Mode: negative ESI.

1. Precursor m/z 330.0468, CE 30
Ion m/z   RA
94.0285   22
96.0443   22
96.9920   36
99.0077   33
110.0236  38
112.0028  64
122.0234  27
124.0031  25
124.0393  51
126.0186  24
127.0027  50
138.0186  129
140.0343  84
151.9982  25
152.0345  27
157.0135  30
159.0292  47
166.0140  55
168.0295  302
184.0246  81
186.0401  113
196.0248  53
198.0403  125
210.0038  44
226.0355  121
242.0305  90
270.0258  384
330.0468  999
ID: By mass alone: 140.0343 C6H6NO3-, 127.0027 C5H3O4-, 126.0186 C5H4NO3-, 112.0028 C4H2NO3-, 110.0236 C5H4NO2-, 99.0077 C4H3O3-. No confident formula. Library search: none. Retention time: 6.3 min.

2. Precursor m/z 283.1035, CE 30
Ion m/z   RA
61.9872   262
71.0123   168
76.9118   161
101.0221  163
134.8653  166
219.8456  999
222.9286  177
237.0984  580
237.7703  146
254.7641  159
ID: Ion formula C10H19O9-; adduct and structure open. A better scan would help confirm this. Some main peaks are unassigned, so the spectrum may be mixed. Retention time: 6.3 min.

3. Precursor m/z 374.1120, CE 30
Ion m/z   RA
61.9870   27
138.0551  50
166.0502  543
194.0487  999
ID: Probably not a sample metabolite as such: magnesium adduct ion, MgC12H22N4O6S-. Retention time: 6.3 min.

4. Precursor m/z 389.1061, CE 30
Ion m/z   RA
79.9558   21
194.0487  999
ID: Best ion formula, uncertain: C12H25N2O8S2-. Retention time: 6.3 min.
Peaks: m/z 194.0487 C6H12NO4S- (loss of C6H13NO4S)

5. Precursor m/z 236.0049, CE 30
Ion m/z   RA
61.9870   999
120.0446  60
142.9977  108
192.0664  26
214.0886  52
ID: Formula candidates: C7H10NO4S2- (82% of fragment height); C6H6NO9- (66% of fragment height). Assuming C7H10NO4S2-: assigned ions: 142.9977 C6H7S2-, 120.0446 C7H6NO-. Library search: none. Retention time: 6.3 min.

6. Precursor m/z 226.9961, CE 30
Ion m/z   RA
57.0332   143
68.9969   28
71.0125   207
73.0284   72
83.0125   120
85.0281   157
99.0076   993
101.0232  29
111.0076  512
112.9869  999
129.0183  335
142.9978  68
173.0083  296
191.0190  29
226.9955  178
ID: Likely formula C6H9ClO7 ([M-H]-, ion C6H8ClO7-). Retention time: 6.3 min.
Possible structures (probability): 0.08 O=C1OC(C(O)CO)C2(O)OC12O as [M+Cl]-; 0.07 5-[(1S)-1,2-dihydroxyethyl]-4-hydroperoxyoxolane-2,3-dione, O=C1OC(C(O)CO)C(OO)C1=O as [M+Cl]-; 0.06 5-[(1S)-1,2-dihydroxyethyl]-3,3-dihydroxyoxolane-2,4-dione, O=C1OC(C(O)CO)C(=O)C1(O)O as [M+Cl]-; 0.04 O=C(O)C(O)C(O)C(Cl)C(O)C(=O)O as [M-H]- (in silico); 0.75 not listed
Peaks: m/z 57.0332 C3H5O- (loss of C3H3ClO6); m/z 71.0125 C3H3O2- (loss of C3H5ClO5); m/z 73.0284 C3H5O2- (loss of C3H3ClO5); m/z 83.0125 C4H3O2- (loss of C2H5ClO5); m/z 85.0281 C4H5O2- (loss of C2H3ClO5); m/z 99.0076 C4H3O3- (loss of C2H5ClO4); m/z 111.0076 C5H3O3- (loss of CH5ClO4); m/z 112.9869 C4HO4- (loss of C2H7ClO3); m/z 129.0183 C5H5O4- (loss of CH3ClO3); m/z 142.9978 C5H3O5- (loss of CH5ClO2); m/z 173.0083 C6H5O6- (loss of H3ClO); m/z 226.9955 precursor

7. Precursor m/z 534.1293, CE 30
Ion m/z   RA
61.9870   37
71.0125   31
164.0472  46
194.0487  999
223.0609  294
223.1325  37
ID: Formula candidates: C21H28NO13S- (100% of fragment height). Top candidate: [M-H]- of C21H29NO13S. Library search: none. Retention time: 6.3 min.

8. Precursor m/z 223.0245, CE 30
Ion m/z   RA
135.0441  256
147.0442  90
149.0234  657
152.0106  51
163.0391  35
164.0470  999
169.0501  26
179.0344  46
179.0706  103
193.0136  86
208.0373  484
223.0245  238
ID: Likely formula C10H8O6 ([M-H]-, ion C10H7O6-). The spectrum may be mixed. Retention time: 6.3 min.

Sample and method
Organism or sample type: Arabidopsis thaliana
Instrument: Thermo Q Exactive HF hybrid Orbitrap
Preparation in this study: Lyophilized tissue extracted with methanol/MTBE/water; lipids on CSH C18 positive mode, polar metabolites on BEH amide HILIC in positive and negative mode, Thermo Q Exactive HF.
Method: HILIC amide, negative mode
Material: plant tissue
Project: Arabidopsis Nit1 knockout metabolomics
Repository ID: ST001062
